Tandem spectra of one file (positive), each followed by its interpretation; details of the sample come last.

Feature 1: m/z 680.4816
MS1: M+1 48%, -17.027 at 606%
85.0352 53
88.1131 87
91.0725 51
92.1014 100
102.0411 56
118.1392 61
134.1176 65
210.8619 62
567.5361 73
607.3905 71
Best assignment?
Composition C42H67NO4P+; not identified further. Another ion of the same compound would help confirm this. Some main peaks are unassigned, so the spectrum may be mixed. Eluted at 3.8 min. Energy setting: 30.

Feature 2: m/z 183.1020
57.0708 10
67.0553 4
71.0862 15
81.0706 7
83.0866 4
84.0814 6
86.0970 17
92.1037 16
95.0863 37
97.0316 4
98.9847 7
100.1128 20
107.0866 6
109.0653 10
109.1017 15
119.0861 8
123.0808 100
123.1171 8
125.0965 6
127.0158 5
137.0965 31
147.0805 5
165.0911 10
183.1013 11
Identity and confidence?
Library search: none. Formula: undetermined. Losses from the precursor: CH2O2 to 137.0965, C2H4O2 to 123.0808. By mass alone: 123.1171 C9H15+, 119.0861 C9H11+, 109.1017 C8H13+, 107.0866 C8H11+, 95.0863 C7H11+, 81.0706 C6H9+, 71.0862 C5H11+, 57.0708 C4H9+. The spectrum may be mixed. Eluted at 3.8 min. Energy setting: 30.

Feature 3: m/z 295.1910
95.0859 66 <C7H11+>
113.0602 90 <C6H9O2+>
119.6690 56
121.1015 100 <C9H13+>
193.5310 68
261.6324 62
Annotation?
Best ion formula, uncertain: C17H27O4+. (p = 0.57) The spectrum may be mixed. Eluted at 3.8 min. Energy setting: 30.

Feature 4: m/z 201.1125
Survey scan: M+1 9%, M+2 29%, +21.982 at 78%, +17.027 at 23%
68.9233 26
77.0922 28
82.9241 32
92.1034 43
95.0863 44 <C7H11+>
97.0653 100 <C6H9O+>
109.1019 40 <C8H13+ (loss of C2H4O4)>
113.0599 48 <C6H9O2+ (loss of C4H8O2)>
115.0758 55 <C6H11O2+ (loss of C4H6O2)>
122.0092 30
123.0816 35 <C8H11O+ (loss of C2H6O3)>
145.1019 39
157.8751 28
159.1170 54
173.1323 35
Annotation?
Best ion formula, uncertain: C10H17O4+. (p = 0.74). Eluted at 3.9 min. Energy setting: 30.
Candidates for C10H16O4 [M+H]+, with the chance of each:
  5% 2-[1-(carboxymethyl)cyclohexyl]acetic acid, O=C(O)CC1(CC(=O)O)CCCCC1
  5% CC12CCC3(C)C(C)(OOC3(C)O1)O2
  90% other

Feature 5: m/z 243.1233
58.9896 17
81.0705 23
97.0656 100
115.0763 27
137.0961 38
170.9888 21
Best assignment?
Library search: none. Ranked ion formulas (unconfirmed): C12H19O5+, score 0.75. If right, neutral C12H18O5, [M+H]+. Assuming C12H19O5+: main product ions: 137.0961 C9H13O+, 115.0763 C6H11O2+, 97.0656 C6H9O+, 81.0705 C6H9+. Losses from the precursor: C6H10O4 to 97.0656. The spectrum may be mixed. Eluted at 3.9 min. Energy setting: 30.

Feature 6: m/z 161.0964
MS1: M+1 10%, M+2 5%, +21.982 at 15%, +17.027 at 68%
71.0704 11
83.0862 13
92.1041 21
94.1057 11
99.0928 13
101.0966 26
105.0702 37 <C8H9+ (loss of C3H4O)>
119.0857 69 <C9H11+ (loss of C2H2O)>
133.1010 76 <C10H13+ (loss of CO)>
143.0872 16 <C11H11+ (loss of H2O)>
158.9019 13
161.0962 100 <C11H13O+ (precursor)>
Which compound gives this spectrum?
Composition C11H13O+; not identified further. A better scan would help confirm this. (p = 0.98). Eluted at 3.9 min. Energy setting: 30.

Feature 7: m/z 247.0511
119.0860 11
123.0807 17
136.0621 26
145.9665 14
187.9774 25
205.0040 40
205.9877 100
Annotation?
Reads as inorganic or metal-containing ion. (p = 0.80) The spectrum may be mixed. Eluted at 3.9 min. Energy setting: 30.

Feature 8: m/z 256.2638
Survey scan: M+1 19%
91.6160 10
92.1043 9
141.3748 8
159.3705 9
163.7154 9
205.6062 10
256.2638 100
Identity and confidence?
Composition C16H34NO+; not identified further. A better scan would help confirm this. Eluted at 3.9 min. Energy setting: 30.

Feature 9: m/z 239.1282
61.8857 15
69.0705 17 <C5H9+>
89.0602 20 <C4H9O2+>
92.1027 64
97.1013 15 <C7H13+>
101.0602 17 <C5H9O2+>
102.1284 100
109.1016 19 <C8H13+>
113.0602 21 <C6H9O2+>
123.0808 45 <C8H11O+>
137.0964 24 <C9H13O+>
151.1120 21 <C10H15O+ (loss of C3H4O3)>
179.1072 35 <C11H15O2+ (loss of C2H4O2)>
181.0868 17 <C10H13O3+ (loss of C3H6O)>
215.9172 17
What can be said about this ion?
Composition C13H19O4+; not identified further. Possibly formed in the source. (p = 0.97) The spectrum may be mixed. Eluted at 3.9 min. Energy setting: 30.

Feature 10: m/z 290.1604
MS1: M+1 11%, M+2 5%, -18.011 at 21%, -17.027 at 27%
68.0408 8
68.9868 7
76.9070 9
92.1030 42
100.0769 10
101.0605 15 <C5H9O2+>
109.0650 21 <C7H9O+>
121.1012 11 <C9H13+>
127.0753 23 <C7H11O2+>
153.0793 10 <C8H11NO2+•>
167.1062 26
169.0862 100 <C9H13O3+>
185.1173 17 <C10H17O3+>
187.9780 23
205.9881 92
227.1282 25 <C12H19O4+ (loss of CH5NO2)>
242.2496 13
246.0206 14
What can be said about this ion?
Best ion formula, uncertain: C13H24NO6+. The call may need more than this one scan. (p = 0.80). Eluted at 4.0 min. Energy setting: 30.

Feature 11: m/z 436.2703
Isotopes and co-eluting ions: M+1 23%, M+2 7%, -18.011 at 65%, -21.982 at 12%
86.9869 4
92.1033 12
117.0555 5 <C5H9O3+>
135.0808 36 <C9H11O+>
183.1850 5
209.1176 100 <C12H17O3+>
419.5086 6
Which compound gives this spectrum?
[M+NH4]+ of C24H34O6, probably CC(C)OCC(O)COc1ccc(C(C)(C)c2ccc(OCC(O)CO)cc2)cc1. Class: Benzene and substituted derivatives. (p = 0.77). Eluted at 4.0 min. Energy setting: 30.
Candidates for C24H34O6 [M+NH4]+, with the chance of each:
  77% CC(C)OCC(O)COc1ccc(C(C)(C)c2ccc(OCC(O)CO)cc2)cc1
  23% other

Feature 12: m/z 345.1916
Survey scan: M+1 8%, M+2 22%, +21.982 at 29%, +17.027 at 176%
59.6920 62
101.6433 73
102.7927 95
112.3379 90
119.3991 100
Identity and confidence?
Best ion formula, uncertain: C17H29O7+. Another ion of the same compound would help confirm this. Some main peaks are unassigned, so the spectrum may be mixed. Eluted at 4.0 min. Energy setting: 30.

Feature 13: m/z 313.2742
67.0550 34 <C5H7+>
82.0372 33
83.0860 28 <C6H11+>
88.1128 30
91.0548 100 <C7H7+>
92.1029 67
97.0653 43 <C6H9O+>
101.0607 31 <C5H9O2+>
103.0696 34
109.1021 40 <C8H13+>
185.0958 58
297.3597 41
313.2740 38 <C19H37O3+ (precursor)>
What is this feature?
Composition C19H37O3+; not identified further. A better scan would help confirm this. (p = 0.92) The spectrum may be mixed. Eluted at 4.0 min. Energy setting: 30.

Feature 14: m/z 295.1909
69.0707 73 <C5H9+>
92.1020 79
97.0660 68 <C6H9O+>
113.0604 70 <C6H9O2+>
123.0804 100 <C8H11O+>
146.9438 70
Identity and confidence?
Best ion formula, uncertain: C17H27O4+. (p = 0.59) The spectrum may be mixed. Eluted at 4.0 min. Energy setting: 30.
Candidates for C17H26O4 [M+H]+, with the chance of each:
  11% CC(C)=CCCC1(C)OC2(CC1O)OC(C(C)C)=CC2=O
  89% other

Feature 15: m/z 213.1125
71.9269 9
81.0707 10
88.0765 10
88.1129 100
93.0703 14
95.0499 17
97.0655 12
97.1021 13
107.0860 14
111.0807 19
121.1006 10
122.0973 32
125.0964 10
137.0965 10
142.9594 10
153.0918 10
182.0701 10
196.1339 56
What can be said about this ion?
Best ion formula, uncertain: C11H17O4+. The call may need more than this one scan. Some main peaks are unassigned, so the spectrum may be mixed. The spectrum may be mixed. Eluted at 4.1 min. Energy setting: 30.

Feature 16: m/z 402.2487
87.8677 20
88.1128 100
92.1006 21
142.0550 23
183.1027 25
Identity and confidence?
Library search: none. Ranked ion formulas (unconfirmed): C20H36NO7+, score 0.30. By mass alone: 88.1128 C5H14N+. The spectrum may be mixed. Eluted at 4.1 min. Energy setting: 30.

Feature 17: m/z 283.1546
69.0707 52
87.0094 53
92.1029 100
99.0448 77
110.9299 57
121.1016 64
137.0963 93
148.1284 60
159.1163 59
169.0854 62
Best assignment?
Best ion formula, uncertain: C15H23O5+. A better scan would help confirm this. The spectrum may be mixed. Eluted at 4.1 min. Energy setting: 30.

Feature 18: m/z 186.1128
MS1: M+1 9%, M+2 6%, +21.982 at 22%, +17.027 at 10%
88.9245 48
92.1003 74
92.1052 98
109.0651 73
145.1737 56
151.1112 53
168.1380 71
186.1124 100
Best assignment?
Best ion formula, uncertain: C9H16NO3+. A better scan would help confirm this. Some main peaks are unassigned, so the spectrum may be mixed. Eluted at 4.1 min. Energy setting: 30.

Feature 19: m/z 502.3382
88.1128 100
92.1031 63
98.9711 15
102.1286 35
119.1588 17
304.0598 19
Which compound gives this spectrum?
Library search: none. Formula: undetermined. By mass alone: 102.1286 C6H16N+, 88.1128 C5H14N+. The spectrum may be mixed. Eluted at 4.1 min. Energy setting: 30.

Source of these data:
Sample origin: Homo sapiens
Mass spectrometer: Thermo Q Exactive Orbitrap
Sample: material: melanoma cells; strain: A375; extract: methanol; method: positive ion mode, C18 reversed phase; chromatography: Reversed phase; Phenomenex Kinetex C18 (30 x 2.1mm,1.7 um)
Data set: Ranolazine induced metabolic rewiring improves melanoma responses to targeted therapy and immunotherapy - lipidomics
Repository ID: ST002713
